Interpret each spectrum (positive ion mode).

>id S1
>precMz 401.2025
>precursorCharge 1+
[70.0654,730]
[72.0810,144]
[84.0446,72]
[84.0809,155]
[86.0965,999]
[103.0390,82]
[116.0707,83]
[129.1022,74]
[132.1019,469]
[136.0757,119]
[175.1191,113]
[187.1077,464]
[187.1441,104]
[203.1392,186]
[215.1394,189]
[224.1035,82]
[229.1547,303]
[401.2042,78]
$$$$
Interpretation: Best ion formula, uncertain: C17H29N4O7+. Estimated probability 0.67. Eluted at 109 s.
Fragment ions: 401.2042 = C17H29N4O7+ precursor | 229.1547 = C11H21N2O3+ loss of C6H8N2O4 | 224.1035 = C10H14N3O3+ loss of C7H15NO4 | 215.1394 = C10H19N2O3+ loss of C7H10N2O4 | 203.1392 = C9H19N2O3+ loss of C8H10N2O4 | 187.1441 = C9H19N2O2+ | 187.1077 = C8H15N2O3+ | 175.1191 = C6H15N4O2+ | 136.0757 = C8H10NO+ | 132.1019 = C6H14NO2+ | 129.1022 = C6H13N2O+ | 116.0707 = C5H10NO2+ | 103.0390 = C4H7O3+ | 86.0965 = C5H12N+ | 84.0809 = C5H10N+ | 84.0446 = C4H6NO+ | 72.0810 = C4H10N+ | 70.0654 = C4H8N+

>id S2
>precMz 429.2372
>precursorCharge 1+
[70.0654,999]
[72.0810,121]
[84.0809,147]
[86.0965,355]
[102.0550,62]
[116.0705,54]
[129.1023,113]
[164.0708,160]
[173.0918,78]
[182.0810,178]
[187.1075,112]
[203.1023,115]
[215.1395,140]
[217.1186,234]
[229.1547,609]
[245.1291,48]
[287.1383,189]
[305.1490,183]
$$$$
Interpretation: Best ion formula, uncertain: C19H33N4O7+. Estimated probability 0.78. Eluted at 108 s.
Fragment ions: 305.1490 = C16H21N2O4+ loss of C3H12N2O3 | 287.1383 = C16H19N2O3+ loss of C3H14N2O4 | 229.1547 = C11H21N2O3+ | 217.1186 = C9H17N2O4+ | 215.1395 = C10H19N2O3+ | 203.1023 = C8H15N2O4+ | 187.1075 = C8H15N2O3+ | 182.0810 = C9H12NO3+ | 173.0918 = C7H13N2O3+ | 164.0708 = C9H10NO2+ | 129.1023 = C6H13N2O+ | 116.0705 = C5H10NO2+ | 102.0550 = C4H8NO2+ | 86.0965 = C5H12N+ | 84.0809 = C5H10N+ | 72.0810 = C4H10N+ | 70.0654 = C4H8N+

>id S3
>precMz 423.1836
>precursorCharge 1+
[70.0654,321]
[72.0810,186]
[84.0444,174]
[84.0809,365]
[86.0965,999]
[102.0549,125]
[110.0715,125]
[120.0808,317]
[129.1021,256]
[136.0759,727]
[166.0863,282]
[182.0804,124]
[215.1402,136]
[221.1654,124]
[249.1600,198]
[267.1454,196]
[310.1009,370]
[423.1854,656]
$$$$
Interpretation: Low-mass fragments fit 136.0759 C8H10NO+, 120.0808 C8H10N+, 102.0549 C4H8NO2+, 86.0965 C5H12N+, 84.0809 C5H10N+, 84.0444 C4H6NO+, 72.0810 C4H10N+, 70.0654 C4H8N+. No confident formula. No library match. Eluted at 113 s.

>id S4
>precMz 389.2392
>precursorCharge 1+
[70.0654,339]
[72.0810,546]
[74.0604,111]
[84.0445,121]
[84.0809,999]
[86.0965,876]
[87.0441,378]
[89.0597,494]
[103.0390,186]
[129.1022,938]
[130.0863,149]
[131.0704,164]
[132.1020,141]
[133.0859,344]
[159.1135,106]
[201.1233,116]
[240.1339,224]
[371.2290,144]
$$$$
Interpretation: Precursor loses H2O to 371.2290. Low-mass fragments fit 103.0390 C4H7O3+, 89.0597 C4H9O2+, 87.0441 C4H7O2+, 86.0965 C5H12N+, 84.0809 C5H10N+, 84.0445 C4H6NO+, 74.0604 C3H8NO+, 72.0810 C4H10N+, 70.0654 C4H8N+. Tentative formulas, best first: C17H33N4O6+ (score 0.47, explains 100%). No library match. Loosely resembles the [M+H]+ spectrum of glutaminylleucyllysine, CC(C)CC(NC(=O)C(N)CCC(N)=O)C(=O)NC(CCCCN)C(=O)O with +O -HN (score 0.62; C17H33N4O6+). Eluted at 110 s.

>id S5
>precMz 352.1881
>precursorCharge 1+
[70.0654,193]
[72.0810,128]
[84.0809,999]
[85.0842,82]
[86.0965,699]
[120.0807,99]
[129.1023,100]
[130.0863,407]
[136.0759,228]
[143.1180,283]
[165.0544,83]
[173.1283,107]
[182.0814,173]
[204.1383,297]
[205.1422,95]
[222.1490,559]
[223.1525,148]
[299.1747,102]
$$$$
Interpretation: Ion C17H26N3O5+, likely [M+H]+ of C17H25N3O5; structure open. This scan alone may not settle the call. Estimated probability 0.86. Eluted at 107 s.
Candidates for C17H25N3O5 [M+H]+, with the chance of each: 6% Gly-Leu-Tyr, CC(C)CC(NC(=O)CN)C(=O)NC(Cc1ccc(O)cc1)C(=O)O | 5% Gly-Ile-Tyr, CCC(C)C(NC(=O)CN)C(=O)NC(Cc1ccc(O)cc1)C(=O)O | 5% Ile-Gly-Tyr, CCC(C)C(N)C(=O)NCC(=O)NC(Cc1ccc(O)cc1)C(=O)O | 4% Leu-Gly-Tyr, CC(C)CC(N)C(=O)NCC(=O)NC(Cc1ccc(O)cc1)C(=O)O | 80% other
Fragment ions: 222.1490 = C13H20NO2+ loss of C4H6N2O3 | 204.1383 = C13H18NO+ loss of C4H8N2O4 | 182.0814 = C9H12NO3+ loss of C8H14N2O2 | 173.1283 = C8H17N2O2+ loss of C9H9NO3 | 165.0544 = C9H9O3+ loss of C8H17N3O2 | 143.1180 = C7H15N2O+ | 136.0759 = C8H10NO+ | 130.0863 = C6H12NO2+ | 129.1023 = C6H13N2O+ | 120.0807 = C8H10N+ | 86.0965 = C5H12N+ | 84.0809 = C5H10N+ | 72.0810 = C4H10N+ | 70.0654 = C4H8N+

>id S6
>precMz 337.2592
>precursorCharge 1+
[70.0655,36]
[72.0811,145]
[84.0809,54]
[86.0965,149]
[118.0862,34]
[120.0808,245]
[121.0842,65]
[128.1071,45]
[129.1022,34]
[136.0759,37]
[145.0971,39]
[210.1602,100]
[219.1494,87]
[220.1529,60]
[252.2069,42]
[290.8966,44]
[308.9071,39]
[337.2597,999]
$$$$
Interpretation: Best ion formula, uncertain: C18H33N4O2+. This scan alone may not settle the call. Estimated probability 0.67. Eluted at 103 s.
Fragment ions: 337.2597 = C18H33N4O2+ precursor | 252.2069 = C14H26N3O+ loss of C4H7NO | 219.1494 = C13H19N2O+ loss of C5H14N2O | 210.1602 = C11H20N3O+ loss of C7H13NO | 145.0971 = C6H13N2O2+ loss of C12H20N2 | 136.0759 = C8H10NO+ | 129.1022 = C6H13N2O+ | 128.1071 = C7H14NO+ | 120.0808 = C8H10N+ | 118.0862 = C5H12NO2+ | 86.0965 = C5H12N+ | 84.0809 = C5H10N+ | 72.0811 = C4H10N+ | 70.0655 = C4H8N+

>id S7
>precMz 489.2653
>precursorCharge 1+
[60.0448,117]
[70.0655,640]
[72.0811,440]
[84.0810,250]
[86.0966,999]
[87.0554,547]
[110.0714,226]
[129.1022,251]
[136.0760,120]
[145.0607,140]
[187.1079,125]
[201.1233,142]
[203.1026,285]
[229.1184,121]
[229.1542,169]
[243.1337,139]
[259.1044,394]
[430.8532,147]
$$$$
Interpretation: Low-mass fragments fit 145.0607 C5H9N2O3+, 136.0760 C8H10NO+, 87.0554 C3H7N2O+, 86.0966 C5H12N+, 84.0810 C5H10N+, 72.0811 C4H10N+, 70.0655 C4H8N+, 60.0448 C2H6NO+. No confident formula. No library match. Eluted at 111 s.

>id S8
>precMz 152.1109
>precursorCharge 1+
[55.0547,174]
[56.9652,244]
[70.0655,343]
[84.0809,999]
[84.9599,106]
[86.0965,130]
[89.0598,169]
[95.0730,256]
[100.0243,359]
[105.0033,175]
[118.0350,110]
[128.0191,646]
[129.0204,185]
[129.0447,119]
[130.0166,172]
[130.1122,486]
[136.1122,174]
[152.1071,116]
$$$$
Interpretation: No confident formula. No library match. Eluted at 115 s.

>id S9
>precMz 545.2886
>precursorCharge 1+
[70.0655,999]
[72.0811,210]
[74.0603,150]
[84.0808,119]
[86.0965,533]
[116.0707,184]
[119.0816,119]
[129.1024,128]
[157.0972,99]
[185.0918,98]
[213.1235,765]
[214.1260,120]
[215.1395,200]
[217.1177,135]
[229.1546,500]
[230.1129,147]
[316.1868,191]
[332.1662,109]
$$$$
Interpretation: Low-mass fragments fit 119.0816 C4H11N2O2+, 116.0707 C5H10NO2+, 86.0965 C5H12N+, 84.0808 C5H10N+, 74.0603 C3H8NO+, 72.0811 C4H10N+, 70.0655 C4H8N+. Tentative formulas, best first: C26H45N2O8S+ (score 0.13, explains 100%). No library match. Eluted at 116 s.

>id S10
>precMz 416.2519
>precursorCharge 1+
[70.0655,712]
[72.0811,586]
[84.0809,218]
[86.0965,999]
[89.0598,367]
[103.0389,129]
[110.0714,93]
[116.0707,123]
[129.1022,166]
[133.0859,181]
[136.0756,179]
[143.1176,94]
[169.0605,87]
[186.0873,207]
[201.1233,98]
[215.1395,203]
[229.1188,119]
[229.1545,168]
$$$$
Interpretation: Ion C18H34N5O6+, likely [M+H]+ of C18H33N5O6; structure open. This scan alone may not settle the call. Estimated probability 0.73. Eluted at 115 s.
Fragment ions: 229.1545 = C11H21N2O3+ loss of C7H13N3O3 | 229.1188 = C10H17N2O4+ loss of C8H17N3O2 | 215.1395 = C10H19N2O3+ | 201.1233 = C9H17N2O3+ | 186.0873 = C7H12N3O3+ | 169.0605 = C7H9N2O3+ | 143.1176 = C7H15N2O+ | 136.0756 = C8H10NO+ | 129.1022 = C6H13N2O+ | 116.0707 = C5H10NO2+ | 110.0714 = C5H8N3+ | 103.0389 = C4H7O3+ | 89.0598 = C4H9O2+ | 86.0965 = C5H12N+ | 84.0809 = C5H10N+ | 72.0811 = C4H10N+ | 70.0655 = C4H8N+

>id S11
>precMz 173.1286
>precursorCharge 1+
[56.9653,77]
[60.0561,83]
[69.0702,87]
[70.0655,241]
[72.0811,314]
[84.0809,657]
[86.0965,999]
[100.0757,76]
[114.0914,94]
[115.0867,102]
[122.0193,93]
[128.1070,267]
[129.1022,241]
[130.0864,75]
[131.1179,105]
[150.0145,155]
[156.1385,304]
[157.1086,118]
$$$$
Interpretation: Ion C8H17N2O2+, likely [M+H]+ of C8H16N2O2; structure open. Class: Carboxylic acids and derivatives. Estimated probability 0.80. Eluted at 115 s.
Fragment ions: 131.1179 = C6H15N2O+ loss of C2H2O | 130.0864 = C6H12NO2+ loss of C2H5N | 129.1022 = C6H13N2O+ loss of C2H4O | 128.1070 = C7H14NO+ loss of CH3NO | 115.0867 = C5H11N2O+ loss of C3H6O | 114.0914 = C6H12NO+ loss of C2H5NO | 100.0757 = C5H10NO+ loss of C3H7NO | 86.0965 = C5H12N+ loss of C3H5NO2 | 84.0809 = C5H10N+ loss of C3H7NO2 | 72.0811 = C4H10N+ loss of C4H7NO2 | 70.0655 = C4H8N+ loss of C4H9NO2 | 69.0702 = C5H9+ loss of C3H8N2O2

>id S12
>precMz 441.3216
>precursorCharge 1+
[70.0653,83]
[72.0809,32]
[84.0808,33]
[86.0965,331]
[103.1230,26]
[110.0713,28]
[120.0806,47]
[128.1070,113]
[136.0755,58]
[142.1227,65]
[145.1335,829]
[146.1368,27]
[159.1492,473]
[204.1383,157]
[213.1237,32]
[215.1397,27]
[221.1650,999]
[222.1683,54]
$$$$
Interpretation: Ion C26H41N4O2+, likely [2M+H]+ of C13H20N2O; structure open. Another ion of the same compound would help confirm this. Estimated probability 0.77. Eluted at 98 s.
Fragment ions: 221.1650 = C13H21N2O+ | 204.1383 = C13H18NO+ | 159.1492 = C8H19N2O+ | 145.1335 = C7H17N2O+ | 142.1227 = C8H16NO+ | 136.0755 = C8H10NO+ | 128.1070 = C7H14NO+ | 120.0806 = C8H10N+ | 86.0965 = C5H12N+ | 70.0653 = C4H8N+

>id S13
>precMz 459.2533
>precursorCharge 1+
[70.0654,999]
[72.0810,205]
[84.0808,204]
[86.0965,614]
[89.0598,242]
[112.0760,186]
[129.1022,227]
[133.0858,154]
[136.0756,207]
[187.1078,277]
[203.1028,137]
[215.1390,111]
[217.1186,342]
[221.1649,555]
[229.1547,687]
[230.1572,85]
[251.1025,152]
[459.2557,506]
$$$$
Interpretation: Low-mass fragments fit 112.0760 C6H10NO+, 89.0598 C4H9O2+, 86.0965 C5H12N+, 84.0808 C5H10N+, 72.0810 C4H10N+, 70.0654 C4H8N+. Tentative formulas, best first: C22H39N2O6S+ (score 0.09, explains 100%). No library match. Eluted at 108 s.

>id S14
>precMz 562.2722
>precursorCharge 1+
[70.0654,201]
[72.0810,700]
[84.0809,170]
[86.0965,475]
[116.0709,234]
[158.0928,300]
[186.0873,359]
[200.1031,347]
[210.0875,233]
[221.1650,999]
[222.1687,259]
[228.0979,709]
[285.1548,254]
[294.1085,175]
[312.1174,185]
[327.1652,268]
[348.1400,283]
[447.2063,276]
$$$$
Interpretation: Low-mass fragments fit 116.0709 C5H10NO2+, 86.0965 C5H12N+, 84.0809 C5H10N+, 72.0810 C4H10N+, 70.0654 C4H8N+. No confident formula. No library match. Eluted at 116 s.

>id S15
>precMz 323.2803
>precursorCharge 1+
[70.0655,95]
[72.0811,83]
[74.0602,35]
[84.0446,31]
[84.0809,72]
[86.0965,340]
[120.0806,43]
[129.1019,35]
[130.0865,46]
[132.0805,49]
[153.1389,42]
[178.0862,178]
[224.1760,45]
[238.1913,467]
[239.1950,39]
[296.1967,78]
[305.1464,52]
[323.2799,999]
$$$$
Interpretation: Low-mass fragments fit 153.1389 C9H17N2+, 120.0806 C8H10N+, 86.0965 C5H12N+, 84.0809 C5H10N+, 84.0446 C4H6NO+, 74.0602 C3H8NO+, 72.0811 C4H10N+, 70.0655 C4H8N+. No confident formula. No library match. Eluted at 99 s.

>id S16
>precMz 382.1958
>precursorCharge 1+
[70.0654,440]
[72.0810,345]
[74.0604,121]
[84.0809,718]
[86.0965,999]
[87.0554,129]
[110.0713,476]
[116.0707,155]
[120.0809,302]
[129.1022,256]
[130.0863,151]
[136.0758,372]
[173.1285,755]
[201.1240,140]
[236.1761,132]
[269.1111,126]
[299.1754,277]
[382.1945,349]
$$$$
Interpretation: Ion C18H28N3O6+, likely [M+H]+ of C18H27N3O6; structure open. Class: Polypeptides. Estimated probability 0.95. Eluted at 108 s.
Candidates for C18H27N3O6 [M+H]+, with the chance of each: 30% Ser-Leu-Tyr, CC(C)CC(NC(=O)C(N)CO)C(=O)NC(Cc1ccc(O)cc1)C(=O)O | 12% Ser-Ile-Tyr, CCC(C)C(NC(=O)C(N)CO)C(=O)NC(Cc1ccc(O)cc1)C(=O)O | 58% other
Fragment ions: 382.1945 = C18H28N3O6+ precursor | 236.1761 = C13H22N3O+ loss of C5H6O5 | 201.1240 = C9H17N2O3+ loss of C9H11NO3 | 173.1285 = C8H17N2O2+ | 136.0758 = C8H10NO+ | 130.0863 = C6H12NO2+ | 129.1022 = C6H13N2O+ | 120.0809 = C8H10N+ | 116.0707 = C5H10NO2+ | 110.0713 = C5H8N3+ | 87.0554 = C3H7N2O+ | 86.0965 = C5H12N+ | 84.0809 = C5H10N+ | 74.0604 = C3H8NO+ | 72.0810 = C4H10N+ | 70.0654 = C4H8N+

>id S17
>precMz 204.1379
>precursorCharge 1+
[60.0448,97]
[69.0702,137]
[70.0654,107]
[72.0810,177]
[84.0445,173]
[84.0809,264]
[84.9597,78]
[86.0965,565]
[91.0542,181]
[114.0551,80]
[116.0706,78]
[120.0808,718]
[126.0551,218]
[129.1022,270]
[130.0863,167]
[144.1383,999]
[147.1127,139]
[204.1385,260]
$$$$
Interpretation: Ion C13H18NO+, likely [M+H]+ of C13H17NO; structure open. Estimated probability 0.82. Eluted at 100 s.
Fragment ions: 204.1385 = C13H18NO+ precursor | 120.0808 = C8H10N+ loss of C5H8O | 91.0542 = C7H7+ loss of C6H11NO | 86.0965 = C5H12N+ loss of C8H6O | 84.0809 = C5H10N+ loss of C8H8O | 84.0445 = C4H6NO+ loss of C9H12 | 72.0810 = C4H10N+ loss of C9H8O | 70.0654 = C4H8N+ loss of C9H10O | 69.0702 = C5H9+ loss of C8H9NO | 60.0448 = C2H6NO+ loss of C11H12

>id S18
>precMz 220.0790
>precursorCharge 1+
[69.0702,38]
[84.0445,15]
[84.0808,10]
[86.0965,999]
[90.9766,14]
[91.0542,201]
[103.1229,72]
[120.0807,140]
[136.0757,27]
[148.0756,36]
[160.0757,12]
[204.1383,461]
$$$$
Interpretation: Low-mass fragments fit 120.0807 C8H10N+, 91.0542 C7H7+. No confident formula. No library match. Eluted at 109 s.

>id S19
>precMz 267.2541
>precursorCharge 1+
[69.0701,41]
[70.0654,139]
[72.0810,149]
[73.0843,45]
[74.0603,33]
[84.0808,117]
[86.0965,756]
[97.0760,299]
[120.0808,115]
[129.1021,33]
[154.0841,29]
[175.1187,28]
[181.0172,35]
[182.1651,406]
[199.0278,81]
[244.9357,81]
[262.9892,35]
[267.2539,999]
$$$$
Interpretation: Ion C15H31N4+, likely [M+H]+ of C15H30N4; structure open. Estimated probability 0.73. Eluted at 113 s.
Fragment ions: 267.2539 = C15H31N4+ precursor | 182.1651 = C10H20N3+ loss of C5H11N | 120.0808 = C8H10N+ loss of C7H21N3 | 97.0760 = C5H9N2+ loss of C10H22N2 | 86.0965 = C5H12N+ loss of C10H19N3 | 84.0808 = C5H10N+ loss of C10H21N3 | 72.0810 = C4H10N+ loss of C11H21N3 | 70.0654 = C4H8N+ loss of C11H23N3 | 69.0701 = C5H9+ loss of C10H22N4

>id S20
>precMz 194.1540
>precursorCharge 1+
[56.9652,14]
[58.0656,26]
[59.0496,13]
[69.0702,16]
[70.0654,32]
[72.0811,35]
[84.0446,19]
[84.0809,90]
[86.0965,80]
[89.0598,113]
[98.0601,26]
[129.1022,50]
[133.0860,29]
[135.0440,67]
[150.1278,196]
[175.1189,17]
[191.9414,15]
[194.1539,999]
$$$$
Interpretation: Best ion formula, uncertain: C12H20NO+. Estimated probability 0.81. Eluted at 110 s.
Fragment ions: 194.1539 = C12H20NO+ precursor | 150.1278 = C10H16N+ loss of C2H4O | 98.0601 = C5H8NO+ loss of C7H12 | 86.0965 = C5H12N+ loss of C7H8O | 84.0809 = C5H10N+ loss of C7H10O | 84.0446 = C4H6NO+ loss of C8H14 | 72.0811 = C4H10N+ loss of C8H10O | 70.0654 = C4H8N+ loss of C8H12O | 69.0702 = C5H9+ loss of C7H11NO | 59.0496 = C3H7O+ loss of C9H13N | 58.0656 = C3H8N+ loss of C9H12O

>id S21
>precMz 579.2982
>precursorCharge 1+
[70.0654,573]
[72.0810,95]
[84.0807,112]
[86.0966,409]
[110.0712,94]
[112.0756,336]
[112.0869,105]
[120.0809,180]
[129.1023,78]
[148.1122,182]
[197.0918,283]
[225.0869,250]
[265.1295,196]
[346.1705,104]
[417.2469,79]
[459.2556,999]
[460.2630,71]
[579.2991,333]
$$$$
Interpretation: Low-mass fragments fit 148.1122 C10H14N+, 120.0809 C8H10N+, 86.0966 C5H12N+, 84.0807 C5H10N+, 72.0810 C4H10N+, 70.0654 C4H8N+. No confident formula. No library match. Eluted at 114 s.

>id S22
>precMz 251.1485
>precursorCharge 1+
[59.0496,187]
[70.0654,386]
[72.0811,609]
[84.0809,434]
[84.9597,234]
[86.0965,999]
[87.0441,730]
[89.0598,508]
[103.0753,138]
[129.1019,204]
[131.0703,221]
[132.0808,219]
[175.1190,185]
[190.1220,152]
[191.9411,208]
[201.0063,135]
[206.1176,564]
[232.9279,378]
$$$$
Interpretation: Low-mass fragments fit 132.0808 C9H10N+, 89.0598 C4H9O2+, 87.0441 C4H7O2+, 86.0965 C5H12N+, 84.0809 C5H10N+, 72.0811 C4H10N+, 70.0654 C4H8N+, 59.0496 C3H7O+. No confident formula. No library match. Eluted at 100 s.

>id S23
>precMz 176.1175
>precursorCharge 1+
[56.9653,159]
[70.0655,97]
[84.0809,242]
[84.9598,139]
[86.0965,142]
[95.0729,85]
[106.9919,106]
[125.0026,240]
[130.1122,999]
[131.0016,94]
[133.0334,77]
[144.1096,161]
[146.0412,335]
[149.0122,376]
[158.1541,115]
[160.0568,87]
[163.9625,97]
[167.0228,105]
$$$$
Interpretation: Precursor loses CH2O2 to 130.1122. Low-mass fragments fit 86.0965 C5H12N+, 84.0809 C5H10N+, 70.0655 C4H8N+. No confident formula. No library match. Eluted at 106 s.

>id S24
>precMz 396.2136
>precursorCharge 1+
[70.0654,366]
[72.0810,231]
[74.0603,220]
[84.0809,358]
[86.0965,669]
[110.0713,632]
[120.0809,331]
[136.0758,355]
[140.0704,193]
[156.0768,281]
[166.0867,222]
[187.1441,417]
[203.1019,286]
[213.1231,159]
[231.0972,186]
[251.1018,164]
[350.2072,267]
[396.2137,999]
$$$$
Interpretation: Ion C19H30N3O6+, likely [M+H]+ of C19H29N3O6; structure open. Class: Polypeptides. Estimated probability 0.93. Eluted at 107 s.
Candidates for C19H29N3O6 [M+H]+, with the chance of each: 8% Leu-Thr-Tyr, CC(C)CC(N)C(=O)NC(C(=O)NC(Cc1ccc(O)cc1)C(=O)O)C(C)O | 3% Thr-Leu-Tyr, CC(C)CC(NC(=O)C(N)C(C)O)C(=O)NC(Cc1ccc(O)cc1)C(=O)O | 89% other
Fragment ions: 396.2137 = C19H30N3O6+ precursor | 350.2072 = C18H28N3O4+ loss of CH2O2 | 251.1018 = C12H15N2O4+ loss of C7H15NO2 | 231.0972 = C9H15N2O5+ loss of C10H15NO | 213.1231 = C10H17N2O3+ loss of C9H13NO3 | 203.1019 = C8H15N2O4+ loss of C11H15NO2 | 187.1441 = C9H19N2O2+ | 166.0867 = C9H12NO2+ | 156.0768 = C6H10N3O2+ | 140.0704 = C7H10NO2+ | 136.0758 = C8H10NO+ | 120.0809 = C8H10N+ | 110.0713 = C5H8N3+ | 86.0965 = C5H12N+ | 84.0809 = C5H10N+ | 74.0603 = C3H8NO+ | 72.0810 = C4H10N+ | 70.0654 = C4H8N+

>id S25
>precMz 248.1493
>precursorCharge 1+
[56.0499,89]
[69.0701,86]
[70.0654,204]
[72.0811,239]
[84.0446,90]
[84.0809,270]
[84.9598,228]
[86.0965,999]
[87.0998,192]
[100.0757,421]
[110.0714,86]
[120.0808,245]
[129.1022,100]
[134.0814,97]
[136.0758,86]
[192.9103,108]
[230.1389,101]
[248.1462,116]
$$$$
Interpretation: Best ion formula, uncertain: C11H22NO5+. Estimated probability 0.80. Eluted at 103 s.
Fragment ions: 230.1389 = C11H20NO4+ loss of H2O | 136.0758 = C8H10NO+ loss of C3H12O4 | 134.0814 = C5H12NO3+ loss of C6H10O2 | 120.0808 = C8H10N+ loss of C3H12O5 | 100.0757 = C5H10NO+ loss of C6H12O4 | 86.0965 = C5H12N+ loss of C6H10O5 | 84.0809 = C5H10N+ loss of C6H12O5 | 84.0446 = C4H6NO+ loss of C7H16O4 | 72.0811 = C4H10N+ loss of C7H12O5 | 70.0654 = C4H8N+ loss of C7H14O5 | 69.0701 = C5H9+ loss of C6H13NO5 | 56.0499 = C3H6N+ loss of C8H16O5

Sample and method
Source: Homo sapiens
MS platform: Q Exactive
Study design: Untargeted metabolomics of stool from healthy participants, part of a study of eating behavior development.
Sample: method: C18 RP-UHPLC, Q Exactive, positive mode; material: stool; clinical group: healthy; extract: ethanol-water (9:1)
Title: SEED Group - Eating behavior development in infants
